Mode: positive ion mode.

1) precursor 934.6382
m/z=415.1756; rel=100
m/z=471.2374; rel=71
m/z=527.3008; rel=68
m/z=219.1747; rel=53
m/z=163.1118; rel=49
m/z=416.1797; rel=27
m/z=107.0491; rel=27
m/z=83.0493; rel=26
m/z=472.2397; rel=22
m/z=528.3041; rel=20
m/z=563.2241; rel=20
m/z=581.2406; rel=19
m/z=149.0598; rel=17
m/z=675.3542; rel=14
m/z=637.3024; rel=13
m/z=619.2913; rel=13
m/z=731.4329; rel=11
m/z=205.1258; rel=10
Likely CC(C)(C)c1cc(CCC(=O)OCC(CO)(COC(=O)CCc2cc(C(C)(C)C)c(O)c(C(C)(C)C)c2)COC(=O)CCc2cc(C(C)(C)C)c(O)c(C(C)(C)C)c2)cc(C(C)(C)C)c1O (C56H84O10, [M+NH4]+). RT 6.1 min.
Ranked candidates for C56H84O10 [M+NH4]+: CC(C)(C)c1cc(CCC(=O)OCC(CO)(COC(=O)CCc2cc(C(C)(C)C)c(O)c(C(C)(C)C)c2)COC(=O)CCc2cc(C(C)(C)C)c(O)c(C(C)(C)C)c2)cc(C(C)(C)C)c1O, p=73%; none of these, p=27%
Peak assignments: m/z 637.3024 C36H45O10+; m/z 581.2406 C32H37O10+; m/z 527.3008 C31H43O7+; m/z 471.2374 C27H35O7+; m/z 415.1756 C23H27O7+; m/z 219.1747 C15H23O+ from *Cc1cc(C(C)(C)C)c(O)c(C(C)(C)C)c1; m/z 163.1118 C11H15O+; m/z 149.0598 C9H9O2+; m/z 107.0491 C7H7O+ hydroxybenzyl; m/z 83.0493 C5H7O+

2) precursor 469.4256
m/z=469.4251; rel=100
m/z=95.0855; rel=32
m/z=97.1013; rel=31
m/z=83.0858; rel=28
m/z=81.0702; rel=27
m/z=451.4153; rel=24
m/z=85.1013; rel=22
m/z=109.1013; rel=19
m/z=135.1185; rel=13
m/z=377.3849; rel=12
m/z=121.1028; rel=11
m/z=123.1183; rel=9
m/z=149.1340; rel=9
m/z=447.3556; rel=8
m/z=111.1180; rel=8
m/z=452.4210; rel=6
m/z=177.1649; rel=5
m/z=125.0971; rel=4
Tentatively the lipid MG 26:1 (C29H56O4, [M+H]+). RT 6.1 min.
Peak assignments: m/z 469.4251 C29H57O4+ precursor; m/z 451.4153 C29H55O3+; m/z 125.0971 C8H13O+; m/z 109.1013 C8H13+; m/z 97.1013 C7H13+; m/z 95.0855 C7H11+; m/z 85.1013 C6H13+; m/z 83.0858 C6H11+; m/z 81.0702 C6H9+

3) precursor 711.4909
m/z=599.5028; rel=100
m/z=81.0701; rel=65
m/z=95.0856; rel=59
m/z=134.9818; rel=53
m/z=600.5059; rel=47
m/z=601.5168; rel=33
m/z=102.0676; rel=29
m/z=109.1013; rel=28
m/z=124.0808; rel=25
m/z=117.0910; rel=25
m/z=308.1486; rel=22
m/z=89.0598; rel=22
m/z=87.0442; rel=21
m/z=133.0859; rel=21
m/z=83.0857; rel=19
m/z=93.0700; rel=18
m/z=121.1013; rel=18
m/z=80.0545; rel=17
C38H73NaO8P+; most likely C38H73O8P as [M+Na]+. No structure assigned. RT 6.1 min.
Ranked candidates for C38H73O8P [M+Na]+: CCCCCCCCC=CCCCCCCCC(=O)OC(COC(=O)CCCCCCCCCCCCCCC)COP(=O)(O)OC, p=20%; CCCCCCCCCC=CCCCCCCCC(=O)OC(COC(=O)CCCCCCCCCCCCCC)COP(=O)(O)OC, p=7%; none of these, p=73%
Peak assignments: m/z 601.5168 C37H70NaO4+; m/z 599.5028 C37H68NaO4+; m/z 134.9818 CH5NaO4P+; m/z 121.1013 C9H13+; m/z 117.0910 C6H13O2+; m/z 109.1013 C8H13+; m/z 95.0856 C7H11+; m/z 93.0700 C7H9+; m/z 87.0442 C4H7O2+; m/z 83.0857 C6H11+; m/z 81.0701 C6H9+

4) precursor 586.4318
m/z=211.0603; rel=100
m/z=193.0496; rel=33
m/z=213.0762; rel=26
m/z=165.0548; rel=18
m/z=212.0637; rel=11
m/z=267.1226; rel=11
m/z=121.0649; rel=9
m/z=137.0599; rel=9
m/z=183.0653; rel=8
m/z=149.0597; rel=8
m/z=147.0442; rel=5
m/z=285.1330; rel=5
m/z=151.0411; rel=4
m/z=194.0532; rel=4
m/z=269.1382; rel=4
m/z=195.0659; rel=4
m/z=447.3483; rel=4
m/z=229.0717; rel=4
Best ion formula, uncertain: C32H60NO8+. RT 6.1 min.
Peak assignments: m/z 285.1330 C14H21O6+; m/z 267.1226 C14H19O5+; m/z 213.0762 C10H13O5+; m/z 211.0603 C10H11O5+; m/z 193.0496 C10H9O4+; m/z 183.0653 C9H11O4+; m/z 165.0548 C9H9O3+; m/z 149.0597 C9H9O2+; m/z 147.0442 C9H7O2+; m/z 137.0599 C8H9O2+; m/z 121.0649 C8H9O+

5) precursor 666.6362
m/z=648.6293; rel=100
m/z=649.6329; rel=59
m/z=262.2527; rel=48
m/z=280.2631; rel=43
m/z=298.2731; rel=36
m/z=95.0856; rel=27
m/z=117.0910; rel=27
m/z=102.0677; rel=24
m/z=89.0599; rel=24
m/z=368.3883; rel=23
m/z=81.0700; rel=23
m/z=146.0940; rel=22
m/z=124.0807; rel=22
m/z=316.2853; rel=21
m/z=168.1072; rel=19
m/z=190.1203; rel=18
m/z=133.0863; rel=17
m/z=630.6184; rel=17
Low-mass fragments fit 133.0863 C6H13O3+, 117.0910 C6H13O2+, 95.0856 C7H11+, 89.0599 C4H9O2+, 81.0700 C6H9+. Commonly read as 133.0863 (polyethylene glycol unit), 89.0599 (polyethylene glycol unit), though other structures fit. No confident formula. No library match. RT 6.2 min.

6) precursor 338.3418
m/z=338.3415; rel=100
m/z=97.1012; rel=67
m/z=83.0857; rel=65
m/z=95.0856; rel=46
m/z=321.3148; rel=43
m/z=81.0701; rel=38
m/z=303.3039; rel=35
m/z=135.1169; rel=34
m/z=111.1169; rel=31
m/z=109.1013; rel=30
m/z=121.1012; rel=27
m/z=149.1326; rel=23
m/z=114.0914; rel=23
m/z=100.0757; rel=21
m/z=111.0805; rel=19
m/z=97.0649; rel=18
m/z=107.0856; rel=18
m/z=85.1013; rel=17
C22H44NO+; most likely C22H43NO as [M+H]+. No structure assigned. Class: Fatty Acyls. RT 6.2 min.
Peak assignments: m/z 338.3415 C22H44NO+ precursor; m/z 321.3148 C22H41O+; m/z 303.3039 C22H39+; m/z 149.1326 C11H17+; m/z 135.1169 C10H15+; m/z 121.1012 C9H13+; m/z 114.0914 C6H12NO+; m/z 111.1169 C8H15+; m/z 111.0805 C7H11O+; m/z 109.1013 C8H13+; m/z 107.0856 C8H11+; m/z 100.0757 C5H10NO+; m/z 97.1012 C7H13+; m/z 97.0649 C6H9O+; m/z 95.0856 C7H11+; m/z 85.1013 C6H13+; m/z 83.0857 C6H11+; m/z 81.0701 C6H9+

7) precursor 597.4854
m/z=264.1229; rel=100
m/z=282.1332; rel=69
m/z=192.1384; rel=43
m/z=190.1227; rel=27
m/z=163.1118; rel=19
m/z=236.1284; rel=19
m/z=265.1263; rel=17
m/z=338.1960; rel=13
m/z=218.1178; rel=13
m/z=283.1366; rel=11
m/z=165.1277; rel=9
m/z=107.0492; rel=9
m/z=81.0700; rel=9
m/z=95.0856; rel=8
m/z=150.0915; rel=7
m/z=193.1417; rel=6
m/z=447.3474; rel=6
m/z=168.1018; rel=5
Best ion formula, uncertain: C39H65O4+. A better scan would help confirm this. Much of the strong signal is not assigned to this ion. RT 6.2 min.

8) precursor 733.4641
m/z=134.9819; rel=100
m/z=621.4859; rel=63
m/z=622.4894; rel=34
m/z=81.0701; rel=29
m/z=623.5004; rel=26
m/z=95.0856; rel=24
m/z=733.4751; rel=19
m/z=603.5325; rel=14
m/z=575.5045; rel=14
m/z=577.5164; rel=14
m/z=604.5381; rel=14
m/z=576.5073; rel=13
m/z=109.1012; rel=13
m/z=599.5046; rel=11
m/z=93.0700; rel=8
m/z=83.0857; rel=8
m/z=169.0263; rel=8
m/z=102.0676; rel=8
Low-mass fragments fit 109.1012 C8H13+, 95.0856 C7H11+, 93.0700 C7H9+, 83.0857 C6H11+, 81.0701 C6H9+. No confident formula. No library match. RT 6.2 min.

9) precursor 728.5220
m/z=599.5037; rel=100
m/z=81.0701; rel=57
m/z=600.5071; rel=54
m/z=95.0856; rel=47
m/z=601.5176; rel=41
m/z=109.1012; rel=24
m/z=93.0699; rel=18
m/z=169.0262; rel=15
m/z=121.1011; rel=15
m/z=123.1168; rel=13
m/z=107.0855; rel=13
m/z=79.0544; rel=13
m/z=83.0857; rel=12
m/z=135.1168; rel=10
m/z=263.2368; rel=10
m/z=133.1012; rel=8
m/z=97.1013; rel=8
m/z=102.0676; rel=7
Best ion formula, uncertain: C40H75NO8P+. RT 6.3 min.
Peak assignments: m/z 601.5176 C39H69O4+; m/z 599.5037 C39H67O4+; m/z 263.2368 C18H31O+; m/z 169.0262 C4H10O5P+; m/z 135.1168 C10H15+; m/z 133.1012 C10H13+; m/z 123.1168 C9H15+; m/z 121.1011 C9H13+; m/z 109.1012 C8H13+; m/z 107.0855 C8H11+; m/z 97.1013 C7H13+; m/z 95.0856 C7H11+; m/z 93.0699 C7H9+; m/z 83.0857 C6H11+; m/z 81.0701 C6H9+; m/z 79.0544 C6H7+

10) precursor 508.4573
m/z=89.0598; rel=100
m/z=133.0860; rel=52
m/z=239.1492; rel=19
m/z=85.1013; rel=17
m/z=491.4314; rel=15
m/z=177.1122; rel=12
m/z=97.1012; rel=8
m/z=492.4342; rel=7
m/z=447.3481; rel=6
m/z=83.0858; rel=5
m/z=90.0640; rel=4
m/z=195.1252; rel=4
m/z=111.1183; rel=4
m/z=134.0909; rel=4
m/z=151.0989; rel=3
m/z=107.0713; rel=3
Tentatively 2-[2-[2-[2-(2-octadecoxyethoxy)ethoxy]ethoxy]ethoxy]ethanol, CCCCCCCCCCCCCCCCCCOCCOCCOCCOCCOCCO or a related isomer (C28H58O6, [M+NH4]+). RT 6.3 min.
Ranked candidates for C28H58O6 [M+NH4]+: 2-[2-[2-[2-(2-octadecoxyethoxy)ethoxy]ethoxy]ethoxy]ethanol, CCCCCCCCCCCCCCCCCCOCCOCCOCCOCCOCCO, p=60%; none of these, p=40%
Peak assignments: m/z 491.4314 C28H59O6+; m/z 239.1492 C10H23O6+; m/z 97.1012 C7H13+; m/z 85.1013 C6H13+; m/z 83.0858 C6H11+

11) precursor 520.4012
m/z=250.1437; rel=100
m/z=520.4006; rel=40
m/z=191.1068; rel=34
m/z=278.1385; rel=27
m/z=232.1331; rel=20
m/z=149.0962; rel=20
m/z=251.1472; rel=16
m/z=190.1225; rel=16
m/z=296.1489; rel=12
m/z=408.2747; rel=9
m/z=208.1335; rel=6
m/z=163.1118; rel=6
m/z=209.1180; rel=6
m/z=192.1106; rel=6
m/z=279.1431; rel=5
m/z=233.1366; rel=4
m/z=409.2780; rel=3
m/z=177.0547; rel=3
Tentative formulas, best first: C31H54NO5+ (79% of fragment height). Assuming C31H54NO5+: fragment formulas: 408.2747 C23H38NO5+, 296.1489 C15H22NO5+, 278.1385 C15H20NO4+, 250.1437 C14H20NO3+, 232.1331 C14H18NO2+, 209.1180 C12H17O3+, 208.1335 C12H18NO2+, 191.1068 C12H15O2+, 190.1225 C12H16NO+, 163.1118 C11H15O+, 149.0962 C10H13O+. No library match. RT 6.3 min.

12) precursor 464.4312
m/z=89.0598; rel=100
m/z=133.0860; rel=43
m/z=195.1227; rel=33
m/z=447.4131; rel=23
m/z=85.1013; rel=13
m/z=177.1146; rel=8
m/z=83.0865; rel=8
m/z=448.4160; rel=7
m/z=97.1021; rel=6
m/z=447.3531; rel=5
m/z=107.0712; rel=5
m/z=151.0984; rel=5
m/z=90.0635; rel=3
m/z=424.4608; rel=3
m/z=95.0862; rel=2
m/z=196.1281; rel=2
Tentatively 2-[2-[2-(2-octadecoxyethoxy)ethoxy]ethoxy]ethanol, CCCCCCCCCCCCCCCCCCOCCOCCOCCOCCO or a related isomer (C26H54O5, [M+NH4]+). Class: Organooxygen compounds. RT 6.3 min.
Ranked candidates for C26H54O5 [M+NH4]+: 2-[2-[2-(2-octadecoxyethoxy)ethoxy]ethoxy]ethanol, CCCCCCCCCCCCCCCCCCOCCOCCOCCOCCO, p=67%; none of these, p=33%
Peak assignments: m/z 195.1227 C8H19O5+; m/z 107.0712 C4H11O3+; m/z 97.1021 C7H13+; m/z 85.1013 C6H13+; m/z 83.0865 C6H11+

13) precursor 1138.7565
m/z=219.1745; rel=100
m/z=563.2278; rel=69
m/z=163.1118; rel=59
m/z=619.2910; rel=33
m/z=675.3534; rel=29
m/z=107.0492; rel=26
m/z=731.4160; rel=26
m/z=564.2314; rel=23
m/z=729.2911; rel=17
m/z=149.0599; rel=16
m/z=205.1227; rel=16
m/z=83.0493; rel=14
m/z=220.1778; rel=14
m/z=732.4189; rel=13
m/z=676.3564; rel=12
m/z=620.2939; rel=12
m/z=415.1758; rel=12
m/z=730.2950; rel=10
Best ion formula, uncertain: C69H104NO12+. RT 6.3 min.
Ranked candidates for C69H100O12 [M+NH4]+: CC(C)(C)c1cc(CCC(=O)OC(OC(=O)CCc2cc(C(C)(C)C)c(O)c(C(C)(C)C)c2)(OC(=O)CCc2cc(C(C)(C)C)c(O)c(C(C)(C)C)c2)OC(=O)CCc2cc(C(C)(C)C)c(O)c(C(C)(C)C)c2)cc(C(C)(C)C)c1O, p=11%; CC(C)(C)c1cc(CCC(=O)OCC(COC(=O)CCc2cc(C(C)(C)C)c(O)c(C(C)(C)C)c2)(COC(=O)CCc2cc(C(C)(C)C)c(O)c(C(C)(C)C)c2)COC(=O)CCc2cc(C(C)(C)C)c(O)c(C(C)(C)C)c2)ccc1O, p=9%; none of these, p=80%
Peak assignments: m/z 731.4160 C44H59O9+; m/z 729.2911 C41H45O12+; m/z 675.3534 C40H51O9+; m/z 415.1758 C23H27O7+; m/z 219.1745 C15H23O+; m/z 205.1227 C13H17O2+; m/z 163.1118 C11H15O+; m/z 149.0599 C9H9O2+; m/z 107.0492 C7H7O+; m/z 83.0493 C5H7O+

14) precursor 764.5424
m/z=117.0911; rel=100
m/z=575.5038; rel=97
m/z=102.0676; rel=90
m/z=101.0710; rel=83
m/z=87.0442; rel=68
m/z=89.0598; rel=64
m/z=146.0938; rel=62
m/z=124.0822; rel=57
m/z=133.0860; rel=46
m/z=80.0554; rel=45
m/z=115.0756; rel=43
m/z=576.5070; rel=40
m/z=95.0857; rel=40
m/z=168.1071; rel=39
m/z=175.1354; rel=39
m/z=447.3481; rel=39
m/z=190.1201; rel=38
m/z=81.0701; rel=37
Best ion formula, uncertain: C40H79NO10P+. RT 6.3 min.
Peak assignments: m/z 575.5038 C37H67O4+; m/z 175.1354 C12H17N+•; m/z 117.0911 C6H13O2+; m/z 115.0756 C6H11O2+; m/z 95.0857 C7H11+; m/z 87.0442 C4H7O2+; m/z 81.0701 C6H9+

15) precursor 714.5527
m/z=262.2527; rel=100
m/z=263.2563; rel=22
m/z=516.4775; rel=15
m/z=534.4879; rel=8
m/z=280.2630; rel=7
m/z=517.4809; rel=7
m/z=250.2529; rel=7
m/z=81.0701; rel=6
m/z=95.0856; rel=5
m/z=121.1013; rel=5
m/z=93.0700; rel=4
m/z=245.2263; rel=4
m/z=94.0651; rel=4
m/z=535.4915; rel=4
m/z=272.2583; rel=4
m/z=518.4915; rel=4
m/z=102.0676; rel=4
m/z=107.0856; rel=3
Tentatively the lipid HexCer 34:2;O3 (C40H75NO9, [M+H]+). RT 6.3 min.
Peak assignments: m/z 534.4879 C34H64NO3+; m/z 516.4775 C34H62NO2+; m/z 280.2630 C18H34NO+; m/z 272.2583 C16H34NO2+; m/z 262.2527 C18H32N+; m/z 250.2529 C17H32N+; m/z 245.2263 C18H29+; m/z 121.1013 C9H13+; m/z 95.0856 C7H11+; m/z 94.0651 C6H8N+; m/z 93.0700 C7H9+; m/z 81.0701 C6H9+

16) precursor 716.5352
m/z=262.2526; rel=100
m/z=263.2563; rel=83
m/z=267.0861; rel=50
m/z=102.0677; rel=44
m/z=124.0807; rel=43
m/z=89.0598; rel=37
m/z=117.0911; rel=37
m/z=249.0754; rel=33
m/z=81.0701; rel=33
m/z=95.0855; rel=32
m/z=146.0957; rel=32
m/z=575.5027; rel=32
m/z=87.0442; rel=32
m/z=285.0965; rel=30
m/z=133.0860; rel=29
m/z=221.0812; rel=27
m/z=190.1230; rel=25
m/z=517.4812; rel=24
Low-mass fragments fit 133.0860 C6H13O3+, 117.0911 C6H13O2+, 95.0855 C7H11+, 89.0598 C4H9O2+, 87.0442 C4H7O2+, 81.0701 C6H9+. Commonly read as 133.0860 (polyethylene glycol unit), 89.0598 (polyethylene glycol unit), though other structures fit. No confident formula. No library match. RT 6.4 min.

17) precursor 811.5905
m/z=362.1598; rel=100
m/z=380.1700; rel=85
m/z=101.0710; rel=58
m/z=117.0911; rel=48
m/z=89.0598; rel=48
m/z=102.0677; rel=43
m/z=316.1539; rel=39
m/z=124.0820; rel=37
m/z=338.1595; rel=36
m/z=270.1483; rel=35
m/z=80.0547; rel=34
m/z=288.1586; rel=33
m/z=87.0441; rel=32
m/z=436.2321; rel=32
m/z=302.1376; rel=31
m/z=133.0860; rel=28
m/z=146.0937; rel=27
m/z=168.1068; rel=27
Low-mass fragments fit 133.0860 C6H13O3+, 117.0911 C6H13O2+, 101.0710 C4H9N2O+, 89.0598 C4H9O2+, 87.0441 C4H7O2+. Commonly read as 133.0860 (polyethylene glycol unit), 89.0598 (polyethylene glycol unit), though other structures fit. No confident formula. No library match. RT 6.4 min.

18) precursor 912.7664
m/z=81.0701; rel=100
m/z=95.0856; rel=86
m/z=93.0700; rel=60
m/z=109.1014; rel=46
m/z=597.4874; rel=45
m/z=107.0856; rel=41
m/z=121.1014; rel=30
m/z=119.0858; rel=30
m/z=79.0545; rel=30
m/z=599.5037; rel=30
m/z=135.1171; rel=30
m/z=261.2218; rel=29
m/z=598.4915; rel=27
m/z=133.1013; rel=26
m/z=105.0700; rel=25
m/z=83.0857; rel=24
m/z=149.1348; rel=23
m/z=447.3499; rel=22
Best ion formula, uncertain: C57H102NO7+. A better scan would help confirm this. RT 6.4 min.
Peak assignments: m/z 599.5037 C39H67O4+; m/z 597.4874 C39H65O4+; m/z 447.3499 C31H45NO+•; m/z 261.2218 C18H29O+; m/z 135.1171 C10H15+; m/z 133.1013 C10H13+; m/z 121.1014 C9H13+; m/z 119.0858 C9H11+; m/z 109.1014 C8H13+; m/z 107.0856 C8H11+; m/z 105.0700 C8H9+; m/z 95.0856 C7H11+; m/z 93.0700 C7H9+; m/z 83.0857 C6H11+; m/z 81.0701 C6H9+; m/z 79.0545 C6H7+

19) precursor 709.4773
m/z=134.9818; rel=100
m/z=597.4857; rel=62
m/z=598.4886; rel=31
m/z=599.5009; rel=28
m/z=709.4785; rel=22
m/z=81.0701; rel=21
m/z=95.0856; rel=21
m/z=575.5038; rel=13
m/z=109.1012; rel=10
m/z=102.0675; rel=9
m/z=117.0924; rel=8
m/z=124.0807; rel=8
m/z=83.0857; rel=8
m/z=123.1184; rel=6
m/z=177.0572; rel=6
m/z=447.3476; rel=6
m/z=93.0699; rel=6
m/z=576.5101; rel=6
Tentatively CCCCCC=CCC=CCCCCCCCCCC(=O)OC(COC(=O)CCCCCCCCCCCCC)COP(=O)(O)OC or a related isomer (C38H71O8P, [M+Na]+). RT 6.4 min.
Ranked candidates for C38H71O8P [M+Na]+: CCCCCC=CCC=CCCCCCCCC(=O)OC(COC(=O)CCCCCCCCCCCCCCC)COP(=O)(O)OC, p=21%; CCCC=CCC=CCCCCCCCC(=O)OC(COC(=O)CCCCCCCCCCCCCCCCC)COP(=O)(O)OC, p=4%; CCCCCC=CCC=CCCCCCCCCCC(=O)OC(COC(=O)CCCCCCCCCCCCC)COP(=O)(O)OC, p=3%; CCCCCCC=CCC=CCCCCCCCC(=O)OC(COC(=O)CCCCCCCCCCCCCC)COP(=O)(O)OC, p=3%; none of these, p=69%
Peak assignments: m/z 709.4785 C38H71NaO8P+ precursor; m/z 599.5009 C37H68NaO4+; m/z 575.5038 C37H67O4+; m/z 447.3476 C28H47O4+; m/z 134.9818 CH5NaO4P+; m/z 109.1012 C8H13+; m/z 95.0856 C7H11+; m/z 93.0699 C7H9+; m/z 83.0857 C6H11+; m/z 81.0701 C6H9+

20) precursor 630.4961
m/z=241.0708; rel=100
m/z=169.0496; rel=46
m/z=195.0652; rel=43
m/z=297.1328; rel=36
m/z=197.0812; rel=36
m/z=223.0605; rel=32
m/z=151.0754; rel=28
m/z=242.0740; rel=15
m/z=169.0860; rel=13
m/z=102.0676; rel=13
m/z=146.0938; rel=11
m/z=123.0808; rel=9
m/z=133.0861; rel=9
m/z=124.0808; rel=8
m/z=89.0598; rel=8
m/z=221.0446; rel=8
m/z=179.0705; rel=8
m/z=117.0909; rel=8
C35H68NO8+; most likely C35H64O8 as [M+NH4]+. No structure assigned. RT 6.5 min.
Peak assignments: m/z 297.1328 C15H21O6+; m/z 241.0708 C11H13O6+; m/z 223.0605 C11H11O5+; m/z 221.0446 C11H9O5+; m/z 197.0812 C10H13O4+; m/z 195.0652 C10H11O4+; m/z 179.0705 C10H11O3+; m/z 169.0860 C9H13O3+; m/z 169.0496 C8H9O4+; m/z 151.0754 C9H11O2+; m/z 123.0808 C8H11O+; m/z 117.0909 C6H13O2+

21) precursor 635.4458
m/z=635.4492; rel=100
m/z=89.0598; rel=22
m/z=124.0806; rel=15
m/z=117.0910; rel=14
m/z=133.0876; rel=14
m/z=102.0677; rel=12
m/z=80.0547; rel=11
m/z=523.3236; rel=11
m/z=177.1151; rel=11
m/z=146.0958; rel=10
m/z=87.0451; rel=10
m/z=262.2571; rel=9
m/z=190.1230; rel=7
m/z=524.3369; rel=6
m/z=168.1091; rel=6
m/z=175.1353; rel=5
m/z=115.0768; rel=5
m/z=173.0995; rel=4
Low-mass fragments fit 117.0910 C6H13O2+, 89.0598 C4H9O2+. Commonly read as 89.0598 (polyethylene glycol unit), though other structures fit. No confident formula. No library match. RT 6.5 min.

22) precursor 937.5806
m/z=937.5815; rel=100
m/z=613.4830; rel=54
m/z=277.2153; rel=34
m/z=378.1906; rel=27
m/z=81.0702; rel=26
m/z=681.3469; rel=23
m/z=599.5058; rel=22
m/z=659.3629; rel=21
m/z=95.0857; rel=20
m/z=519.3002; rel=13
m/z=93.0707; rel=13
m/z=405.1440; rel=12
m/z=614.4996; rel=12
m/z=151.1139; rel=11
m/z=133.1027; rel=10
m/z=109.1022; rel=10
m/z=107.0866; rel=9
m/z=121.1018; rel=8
Tentatively the lipid PI 40:4 (C49H87O13P, [M+Na]+). A better scan would help confirm this. RT 6.5 min.
Peak assignments: m/z 937.5815 C49H87NaO13P+ precursor; m/z 599.5058 C39H67O4+; m/z 405.1440 C19H27NaO6P+; m/z 277.2153 C18H29O2+; m/z 121.1018 C9H13+; m/z 95.0857 C7H11+; m/z 93.0707 C7H9+; m/z 81.0702 C6H9+

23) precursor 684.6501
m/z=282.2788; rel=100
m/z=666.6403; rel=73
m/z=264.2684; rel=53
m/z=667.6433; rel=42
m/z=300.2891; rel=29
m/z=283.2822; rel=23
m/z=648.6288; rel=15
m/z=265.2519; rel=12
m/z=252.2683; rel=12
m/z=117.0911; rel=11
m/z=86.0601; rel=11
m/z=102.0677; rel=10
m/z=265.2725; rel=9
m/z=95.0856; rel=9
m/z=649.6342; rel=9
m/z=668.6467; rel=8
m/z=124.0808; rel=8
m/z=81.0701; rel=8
C42H86NO5+; most likely C42H85NO5 as [M+H]+. No structure assigned. RT 6.5 min.
Peak assignments: m/z 666.6403 C42H84NO4+; m/z 648.6288 C42H82NO3+; m/z 300.2891 C18H38NO2+; m/z 282.2788 C18H36NO+; m/z 265.2519 C18H33O+; m/z 264.2684 C18H34N+; m/z 252.2683 C17H34N+; m/z 117.0911 C6H13O2+; m/z 95.0856 C7H11+; m/z 86.0601 C4H8NO+; m/z 81.0701 C6H9+

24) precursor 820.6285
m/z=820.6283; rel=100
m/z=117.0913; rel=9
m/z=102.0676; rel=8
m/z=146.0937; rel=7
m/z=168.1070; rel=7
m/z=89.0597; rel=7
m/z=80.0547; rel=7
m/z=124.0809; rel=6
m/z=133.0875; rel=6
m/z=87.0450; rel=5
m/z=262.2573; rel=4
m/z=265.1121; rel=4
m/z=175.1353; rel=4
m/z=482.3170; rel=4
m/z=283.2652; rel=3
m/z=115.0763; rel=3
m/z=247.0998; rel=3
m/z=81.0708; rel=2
Likely the lipid HexCer 40:2;O3 (C46H87NO9, [M+Na]+). This ion alone may not settle the call. RT 6.5 min.
Peak assignments: m/z 820.6283 C46H87NNaO9+ precursor; m/z 247.0998 C17H13NO+•; m/z 175.1353 C12H17N+•; m/z 146.0937 C8H13NNa+; m/z 117.0913 C6H13O2+; m/z 115.0763 C6H11O2+; m/z 87.0450 C4H7O2+; m/z 81.0708 C6H9+

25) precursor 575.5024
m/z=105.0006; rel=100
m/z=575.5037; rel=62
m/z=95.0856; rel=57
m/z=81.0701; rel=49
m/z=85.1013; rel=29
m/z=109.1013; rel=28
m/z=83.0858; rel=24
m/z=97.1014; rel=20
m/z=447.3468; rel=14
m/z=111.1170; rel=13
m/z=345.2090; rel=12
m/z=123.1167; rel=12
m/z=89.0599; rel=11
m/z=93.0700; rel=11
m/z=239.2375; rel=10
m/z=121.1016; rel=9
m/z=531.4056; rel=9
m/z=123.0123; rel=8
Best ion formula, uncertain: C37H67O4+. The call may need more than this one scan. RT 6.6 min.
Peak assignments: m/z 575.5037 C37H67O4+ precursor; m/z 447.3468 C28H47O4+; m/z 239.2375 C16H31O+; m/z 123.1167 C9H15+; m/z 121.1016 C9H13+; m/z 111.1170 C8H15+; m/z 109.1013 C8H13+; m/z 97.1014 C7H13+; m/z 95.0856 C7H11+; m/z 93.0700 C7H9+; m/z 85.1013 C6H13+; m/z 83.0858 C6H11+; m/z 81.0701 C6H9+

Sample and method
Organism: Zea mays
Instrument: Q-Exactive
Preparation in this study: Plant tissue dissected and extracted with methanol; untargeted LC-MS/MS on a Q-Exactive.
Treatment: untreated control
Material: corn plant tissue
Extract: methanol
Study: Corn-Bacillus Interaction V
